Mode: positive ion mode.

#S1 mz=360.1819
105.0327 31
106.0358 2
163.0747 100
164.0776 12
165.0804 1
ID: Likely Di(propylene glycol) dibenzoate, CC(COCC(C)OC(=O)c1ccccc1)OC(=O)c1ccccc1 or a close isomer (C20H22O5, [M+NH4]+). Class: Benzene and substituted derivatives. Estimated probability 0.83. RT = 6.2 min.
Annotated peaks: 105.0327: C7H5O+ | 163.0747: C10H11O2+
Structure candidates for C20H22O5 [M+NH4]+, most likely first: 31% Di(propylene glycol) dibenzoate, CC(COCC(C)OC(=O)c1ccccc1)OC(=O)c1ccccc1 | 14% 2-(2-benzoyloxypropoxy)propyl benzoate, CC(COC(=O)c1ccccc1)OCC(C)OC(=O)c1ccccc1 | 6% 2-(1-benzoyloxypropan-2-yloxy)propyl benzoate, CC(COC(=O)c1ccccc1)OC(C)COC(=O)c1ccccc1 | 4% 3-(3-benzoyloxypropoxy)propyl benzoate, O=C(OCCCOCCCOC(=O)c1ccccc1)c1ccccc1 | 45% not listed

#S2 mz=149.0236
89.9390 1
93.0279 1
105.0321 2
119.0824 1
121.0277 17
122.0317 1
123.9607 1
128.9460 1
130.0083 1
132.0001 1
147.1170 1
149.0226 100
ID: Best ion formula, uncertain: C8H5O3+. This scan alone may not settle the call. Estimated probability 0.69. RT = 6.3 min.
Annotated peaks: 105.0321: C7H5O+ (CO2 lost) | 121.0277: C7H5O2+ (CO lost) | 149.0226: precursor

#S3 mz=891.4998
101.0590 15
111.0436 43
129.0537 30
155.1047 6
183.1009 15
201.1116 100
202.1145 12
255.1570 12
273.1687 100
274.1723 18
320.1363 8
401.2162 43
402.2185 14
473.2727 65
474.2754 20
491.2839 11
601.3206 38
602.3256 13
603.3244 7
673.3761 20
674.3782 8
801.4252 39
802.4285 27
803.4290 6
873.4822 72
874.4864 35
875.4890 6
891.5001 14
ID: Best ion formula, uncertain: C44H75O18+. Estimated probability 0.59. RT = 6.2 min.
Annotated peaks: 101.0590: C5H9O2+ | 111.0436: C6H7O2+ | 129.0537: C6H9O3+ | 155.1047: C9H15O2+ | 183.1009: C10H15O3+ | 201.1116: C10H17O4+ | 255.1570: C14H23O4+ | 273.1687: C14H25O5+ | 401.2162: C20H33O8+ | 473.2727: C24H41O9+ | 491.2839: C24H43O10+ | 601.3206: C30H49O12+ | 673.3761: C34H57O13+ | 801.4252: C40H65O16+ (C4H10O2 lost) | 873.4822: C44H73O17+ (H2O lost) | 891.5001: precursor

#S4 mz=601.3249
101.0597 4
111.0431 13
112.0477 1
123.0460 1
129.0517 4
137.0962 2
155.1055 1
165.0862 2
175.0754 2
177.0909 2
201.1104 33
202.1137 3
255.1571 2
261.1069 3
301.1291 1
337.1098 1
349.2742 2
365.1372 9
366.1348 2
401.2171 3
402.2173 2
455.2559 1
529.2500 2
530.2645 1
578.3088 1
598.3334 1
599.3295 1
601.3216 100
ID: Tentatively (AA-BD)3 cyclic, O=C1CCCCC(=O)OCCCCOC(=O)CCCCC(=O)OCCCCOC(=O)CCCCC(=O)OCCCCO1 (C30H48O12, [M+H]+). Estimated probability 0.62. RT = 6.2 min.
Annotated peaks: 101.0597: C5H9O2+ | 111.0431: C6H7O2+ | 137.0962: C9H13O+ | 155.1055: C9H15O2+ | 175.0754: C11H11O2+ | 201.1104: C10H17O4+ | 255.1571: C14H23O4+ | 337.1098: C13H21O10+ | 349.2742: C22H37O3+ | 401.2171: C20H33O8+ | 455.2559: C24H39O8+ | 601.3216: precursor
Structure candidates for C30H48O12 [M+H]+, most likely first: 62% (AA-BD)3 cyclic, O=C1CCCCC(=O)OCCCCOC(=O)CCCCC(=O)OCCCCOC(=O)CCCCC(=O)OCCCCO1 | 38% not listed

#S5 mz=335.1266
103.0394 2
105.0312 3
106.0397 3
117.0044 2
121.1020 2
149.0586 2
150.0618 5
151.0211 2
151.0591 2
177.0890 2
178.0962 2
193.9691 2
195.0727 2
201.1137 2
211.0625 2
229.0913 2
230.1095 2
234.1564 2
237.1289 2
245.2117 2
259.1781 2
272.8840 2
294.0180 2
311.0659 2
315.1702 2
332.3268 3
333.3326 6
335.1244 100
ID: Best ion formula, uncertain: C19H20NaO4+. Another ion of the same compound would help confirm this. RT = 6.2 min

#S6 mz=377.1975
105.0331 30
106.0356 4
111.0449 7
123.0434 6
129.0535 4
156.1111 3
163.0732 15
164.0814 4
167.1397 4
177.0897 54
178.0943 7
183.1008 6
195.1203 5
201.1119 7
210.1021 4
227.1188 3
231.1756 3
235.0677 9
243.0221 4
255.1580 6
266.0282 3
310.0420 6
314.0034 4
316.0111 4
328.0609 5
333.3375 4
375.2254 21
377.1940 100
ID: Ion C16H34NaO6S+, likely [M+Na]+ of C16H34O6S; structure open. This scan alone may not settle the call. Estimated probability 0.74. RT = 6.1 min.
Annotated peaks: 105.0331: C7H5O+ | 111.0449: C6H7O2+ | 123.0434: C7H7O2+ | 129.0535: C6H9O3+ | 167.1397: C9H20NaO+ | 183.1008: C10H15O3+ | 201.1119: C10H17O4+ | 231.1756: C13H27OS+ | 377.1940: precursor
Structure candidates for C16H34O6S [M+Na]+, most likely first: 33% 2-(2-dodecoxyethoxy)ethyl hydrogen sulfate, CCCCCCCCCCCCOCCOCCOS(=O)(=O)O | 67% not listed

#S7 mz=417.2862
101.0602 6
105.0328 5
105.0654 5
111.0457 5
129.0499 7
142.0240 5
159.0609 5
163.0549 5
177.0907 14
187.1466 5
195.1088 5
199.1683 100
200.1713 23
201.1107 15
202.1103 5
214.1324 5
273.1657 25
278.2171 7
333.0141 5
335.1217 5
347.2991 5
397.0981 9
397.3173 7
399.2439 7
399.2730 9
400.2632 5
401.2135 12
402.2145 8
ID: Best ion formula, uncertain: C22H41O7+. This scan alone may not settle the call. Estimated probability 0.73. RT = 6.2 min.
Annotated peaks: 101.0602: C5H9O2+ | 105.0328: C7H5O+ | 163.0549: C13H7+ | 187.1466: C14H19+ | 199.1683: C12H23O2+ | 201.1107: C10H17O4+ | 273.1657: C14H25O5+ | 399.2730: C22H39O6+ (H2O lost)

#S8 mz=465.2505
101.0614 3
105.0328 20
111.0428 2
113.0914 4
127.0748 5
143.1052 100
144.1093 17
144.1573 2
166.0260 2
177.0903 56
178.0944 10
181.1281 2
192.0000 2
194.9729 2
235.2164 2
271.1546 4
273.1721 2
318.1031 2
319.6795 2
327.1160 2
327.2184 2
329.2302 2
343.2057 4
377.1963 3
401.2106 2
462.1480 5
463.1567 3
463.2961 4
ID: Best ion formula, uncertain: C20H42NaO8S+. This scan alone may not settle the call. Estimated probability 0.65. RT = 6.3 min.
Annotated peaks: 105.0328: C7H5O+ | 127.0748: C7H11O2+ | 143.1052: C8H15O2+
Structure candidates for C20H42O8S [M+Na]+, most likely first: 34% CCCCCCCCCCCCOCCOCCOCCOCCOS(=O)(=O)O | 66% not listed

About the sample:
Sample origin: Homo sapiens
MS platform: maXis
Run details: material: skin swab
Title: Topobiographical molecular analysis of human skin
